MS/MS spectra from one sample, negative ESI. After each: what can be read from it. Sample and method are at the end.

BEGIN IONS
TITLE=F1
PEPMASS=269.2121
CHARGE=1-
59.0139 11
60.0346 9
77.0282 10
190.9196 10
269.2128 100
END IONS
Tentative composition C16H29O3-. The spectrum may be mixed. Retention 11.1 min. Collision energy 30.

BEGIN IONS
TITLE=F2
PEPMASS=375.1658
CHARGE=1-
59.0138 100 C2H3O2-
87.0091 19 C3H3O3-
97.0657 12 C6H9O-
133.1365 10
222.0569 11
315.1836 15
348.8394 11
END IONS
Tentative composition C17H27O9-. Another ion of the same compound would help confirm this. Retention 11.3 min. Collision energy 30.

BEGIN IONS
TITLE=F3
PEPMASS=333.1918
59.0137 100 C2H3O2-
64.8902 21
70.9755 15
87.0093 31 C3H3O3-
95.0494 22 C6H7O-
103.0026 17
END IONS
Tentative composition C16H29O7-. This scan alone may not settle the call. The spectrum may be mixed. Retention 11.8 min. Collision energy 30.

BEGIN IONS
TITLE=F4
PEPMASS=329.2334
50.9602 13
59.0139 100 C2H3O2-
87.0090 23 C3H3O3-
113.0606 15 C6H9O2-
119.0740 15
123.0451 15 C7H7O2-
152.9095 15
329.2335 23 C18H33O5- precursor
END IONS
Tentative composition C18H33O5-. The spectrum may be mixed. Retention 11.6 min. Collision energy 30.

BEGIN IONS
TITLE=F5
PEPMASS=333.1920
57.0348 15 C3H5O-
59.0138 100 C2H3O2-
61.9887 19
66.8945 14
87.0091 36 C3H3O3-
97.0665 16 C6H9O-
113.0602 23 C6H9O2-
END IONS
Tentative composition C16H29O7-. This scan alone may not settle the call. The spectrum may be mixed. Retention 12.2 min. Collision energy 30.

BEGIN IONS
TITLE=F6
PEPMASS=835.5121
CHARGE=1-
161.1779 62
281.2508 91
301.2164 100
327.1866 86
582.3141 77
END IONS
Tentative composition C46H76O11P-. Retention 11.7 min. Collision energy 30.

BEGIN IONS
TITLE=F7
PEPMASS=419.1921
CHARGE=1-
57.0347 30 C3H5O-
59.0138 100 C2H3O2-
69.8912 18
74.9958 18
97.0663 42 C6H9O-
113.0610 35 C6H9O2-
149.1150 18
154.8902 18
END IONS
Ion formula C19H31O10-; adduct and structure open. This scan alone may not settle the call. The spectrum may be mixed. Retention 12.0 min. Collision energy 30.

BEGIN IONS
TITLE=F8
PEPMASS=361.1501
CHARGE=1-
57.0347 21 C3H5O-
59.0139 100 C2H3O2-
124.8556 14
213.9889 15
263.1686 19
END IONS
Tentative composition C16H25O9-. The spectrum may be mixed. Retention 11.2 min. Collision energy 30.

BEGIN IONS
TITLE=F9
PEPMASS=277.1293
59.0139 100 C2H3O2-
214.2239 38
END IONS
Tentative composition C12H21O7-. This scan alone may not settle the call. The spectrum may be mixed. Retention 10.6 min. Collision energy 30.

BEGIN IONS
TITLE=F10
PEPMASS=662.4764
89.0355 14
207.0388 17
227.2016 100 C14H27O2-
236.7718 12
255.2337 68 C16H31O2-
387.3054 15
END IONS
A weak lead: PE 30:0, C35H70NO8P, [M-H]-. Retention 11.2 min. Collision energy 30.

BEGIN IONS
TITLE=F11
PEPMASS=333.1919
57.0346 27 C3H5O-
59.0137 100 C2H3O2-
73.0292 20 C3H5O2-
87.0090 53 C3H3O3-
95.0500 22 C6H7O-
126.9997 19
128.1384 21
170.2051 25
236.0873 19
END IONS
Tentative composition C16H29O7-. The spectrum may be mixed. Retention 10.7 min. Collision energy 30.

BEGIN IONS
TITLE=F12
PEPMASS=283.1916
59.0137 20 C2H3O2-
83.0502 30 C5H7O-
99.0452 52 C5H7O2-
283.1936 100 C16H27O4- precursor
END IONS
C16H27O4-; most likely C16H28O4 as [M-H]-. No structure assigned. The spectrum may be mixed. Retention 12.0 min. Collision energy 30.

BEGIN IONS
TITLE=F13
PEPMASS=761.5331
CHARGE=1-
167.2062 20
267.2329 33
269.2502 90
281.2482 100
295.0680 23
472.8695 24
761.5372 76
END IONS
Tentative composition C41H78O10P-. Retention 12.0 min. Collision energy 30.

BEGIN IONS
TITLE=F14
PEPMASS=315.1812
59.0138 100 C2H3O2-
80.9741 13
87.0090 38 C3H3O3-
87.0448 14 C4H7O2-
133.0494 12
142.8345 13
255.2335 13
282.2809 13
284.3452 13
315.1827 25 C16H27O6- precursor
END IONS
Ion formula C16H27O6-; adduct and structure open. This scan alone may not settle the call. The spectrum may be mixed. Retention 11.0 min. Collision energy 30.

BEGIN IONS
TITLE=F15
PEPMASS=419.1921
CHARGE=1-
57.0346 24 C3H5O-
59.0138 100 C2H3O2-
97.0662 25 C6H9O-
113.0612 35 C6H9O2-
221.7977 16
END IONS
Tentative composition C19H31O10-. Another ion of the same compound would help confirm this. The spectrum may be mixed. Retention 11.0 min. Collision energy 30.

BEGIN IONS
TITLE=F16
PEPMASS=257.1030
50.0741 40
57.0347 47 C3H5O-
59.0138 44 C2H3O2-
73.0294 59 C3H5O2-
87.0087 83 C3H3O3-
116.9905 35
153.0914 54 C9H13O2-
155.0714 58 C8H11O3-
197.0812 49 C10H13O4- loss of C2H4O2
257.1048 100 C12H17O6- precursor
END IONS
Tentative composition C12H17O6-. The spectrum may be mixed. Retention 11.9 min. Collision energy 30.

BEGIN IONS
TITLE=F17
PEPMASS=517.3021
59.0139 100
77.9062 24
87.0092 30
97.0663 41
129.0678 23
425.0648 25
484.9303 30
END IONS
No confident formula. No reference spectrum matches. The spectrum may be mixed. Retention 10.6 min. Collision energy 30.

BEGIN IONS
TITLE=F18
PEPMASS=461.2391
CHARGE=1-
57.0348 32 C3H5O-
59.0139 100 C2H3O2-
73.0295 19 C3H5O2-
97.0662 24 C6H9O-
99.0451 24 C5H7O2-
113.0613 32 C6H9O2-
145.0501 18 C6H9O4-
187.8422 19
236.0289 18
293.9990 21
END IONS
Tentative composition C22H37O10-. The spectrum may be mixed. Retention 12.2 min. Collision energy 30.

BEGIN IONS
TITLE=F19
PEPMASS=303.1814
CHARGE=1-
59.0138 100 C2H3O2-
87.0090 41 C3H3O3-
113.0609 24 C6H9O2-
185.0831 23
END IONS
Tentative composition C15H27O6-. The spectrum may be mixed. Retention 11.4 min. Collision energy 30.

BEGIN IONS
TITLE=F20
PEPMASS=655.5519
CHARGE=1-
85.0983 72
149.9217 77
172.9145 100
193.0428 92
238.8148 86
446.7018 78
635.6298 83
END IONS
Likely inorganic or metal-containing ion. Retention 11.7 min. Collision energy 30.

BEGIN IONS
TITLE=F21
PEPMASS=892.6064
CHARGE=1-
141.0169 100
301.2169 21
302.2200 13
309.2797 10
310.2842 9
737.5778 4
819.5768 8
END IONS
Tentative composition C50H87NO10P-. Some main peaks are unassigned, so the spectrum may be mixed. Retention 11.8 min. Collision energy 30.

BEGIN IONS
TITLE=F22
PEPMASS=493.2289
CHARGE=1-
59.0140 100 C2H3O2-
69.2131 30
106.2957 35
107.1593 33
113.0613 41 C6H9O2-
388.7975 32
END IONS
Tentative composition C22H37O12-. Another ion of the same compound would help confirm this. The spectrum may be mixed. Retention 11.0 min. Collision energy 30.

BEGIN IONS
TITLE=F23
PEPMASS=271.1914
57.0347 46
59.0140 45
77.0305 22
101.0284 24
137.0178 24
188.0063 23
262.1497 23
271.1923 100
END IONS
Tentative composition C15H27O4-. The spectrum may be mixed. Retention 10.4 min. Collision energy 30.

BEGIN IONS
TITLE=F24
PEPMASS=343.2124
52.9287 18
59.0137 100 C2H3O2-
94.1565 18
END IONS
Ion formula C18H31O6-; adduct and structure open. This scan alone may not settle the call. The spectrum may be mixed. Retention 10.6 min. Collision energy 30.

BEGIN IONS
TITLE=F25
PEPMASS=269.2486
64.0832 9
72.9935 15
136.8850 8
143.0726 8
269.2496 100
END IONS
Ion formula C17H33O2-; adduct and structure open. Possibly formed in the source. The spectrum may be mixed. Retention 11.1 min. Collision energy 30.

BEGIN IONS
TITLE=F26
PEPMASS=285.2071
59.0140 60 C2H3O2-
80.8817 16
99.0453 18 C5H7O2-
267.1979 28
285.2062 100 C16H29O4- precursor
END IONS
C16H29O4-; most likely C16H30O4 as [M-H]-. No structure assigned. The spectrum may be mixed. Retention 12.1 min. Collision energy 30.

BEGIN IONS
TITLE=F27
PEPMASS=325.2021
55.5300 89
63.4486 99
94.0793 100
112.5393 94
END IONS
Ion formula C18H29O5-; adduct and structure open. Another ion of the same compound would help confirm this. The spectrum may be mixed. Retention 12.0 min. Collision energy 30.

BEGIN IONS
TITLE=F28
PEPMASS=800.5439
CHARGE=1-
267.2331 100 C17H31O2-
268.2386 4
279.2342 5
295.2646 42 C19H35O2-
550.3215 5
800.5422 25 C43H79NO10P- precursor
END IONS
Tentative composition C43H79NO10P-. This scan alone may not settle the call. Retention 12.1 min. Collision energy 30.

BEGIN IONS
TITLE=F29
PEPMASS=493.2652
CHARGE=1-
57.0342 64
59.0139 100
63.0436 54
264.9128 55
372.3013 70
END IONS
Tentative composition C23H41O11-. Another ion of the same compound would help confirm this. Retention 11.0 min. Collision energy 30.

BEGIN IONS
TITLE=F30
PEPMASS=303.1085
59.0139 100 C2H3O2-
75.0091 18 C2H3O3-
87.0089 46 C3H3O3-
97.0662 19 C6H9O-
END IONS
Tentative composition C13H19O8-. This scan alone may not settle the call. The spectrum may be mixed. Retention 10.6 min. Collision energy 30.

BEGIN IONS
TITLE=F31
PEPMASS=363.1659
57.0346 30 C3H5O-
59.0140 100 C2H3O2-
80.9475 21
85.8769 27
113.0606 37 C6H9O2-
END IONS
Tentative composition C16H27O9-. The spectrum may be mixed. Retention 11.3 min. Collision energy 30.

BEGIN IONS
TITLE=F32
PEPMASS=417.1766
57.0638 8
59.0139 100 C2H3O2-
87.0088 10 C3H3O3-
107.8507 9
241.2222 10
END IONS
Tentative composition C19H29O10-. The spectrum may be mixed. Retention 11.4 min. Collision energy 30.

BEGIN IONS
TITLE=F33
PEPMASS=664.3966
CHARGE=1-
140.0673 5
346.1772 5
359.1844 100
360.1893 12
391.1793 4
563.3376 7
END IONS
Formula candidates: C38H54N3O7- (72% of fragment height). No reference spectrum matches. Retention 11.1 min. Collision energy 30.

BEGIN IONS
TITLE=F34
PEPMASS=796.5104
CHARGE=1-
177.1472 7
179.7936 6
253.2174 100 C16H29O2-
253.2503 9
281.2488 35 C18H33O2-
441.3794 6
635.2092 6
714.5098 25 C39H73NO8P- loss of C2H3NaO2
715.5097 9
END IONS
Tentative composition C41H76NNaO10P-. Another ion of the same compound would help confirm this. Retention 11.6 min. Collision energy 30.

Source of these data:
Organism or sample type: Caenorhabditis elegans
MS platform: Thermo Orbitrap ID-X Tribrid
Preparation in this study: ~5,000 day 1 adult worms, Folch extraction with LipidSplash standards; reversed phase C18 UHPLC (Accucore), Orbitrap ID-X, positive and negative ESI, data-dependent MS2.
Method: negative mode lipidomics, C18
Time: day 1 adult
Medium: NGM plates with OP50, 51 mM NaCl
Material: whole worms (day 1 adults)
Genotype: osm-8(dr170) mutant
Data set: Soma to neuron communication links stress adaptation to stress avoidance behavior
